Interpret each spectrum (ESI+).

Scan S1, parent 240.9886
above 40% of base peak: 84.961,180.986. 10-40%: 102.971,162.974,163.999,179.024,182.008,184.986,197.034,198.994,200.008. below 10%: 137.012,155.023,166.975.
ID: Reads as inorganic or metal-containing ion. A better scan would help confirm this. Confidence 0.78. RT = 13 s

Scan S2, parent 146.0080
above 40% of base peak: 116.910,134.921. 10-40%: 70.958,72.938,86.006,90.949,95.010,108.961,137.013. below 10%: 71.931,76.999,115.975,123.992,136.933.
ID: Reads as inorganic or metal-containing ion. Confidence 0.80. RT = 13 s

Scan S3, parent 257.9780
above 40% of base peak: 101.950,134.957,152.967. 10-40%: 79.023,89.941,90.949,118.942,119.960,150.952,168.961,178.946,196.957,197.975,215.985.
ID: Reads as inorganic or metal-containing ion. Confidence 0.80. RT = 14 s

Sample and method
Acquired on: impact HD
Sample metadata: run type: pooled QC
Project: Mixture of 33 substrates commonly found in diet - Stability test
Tags: chemical standards, food compounds
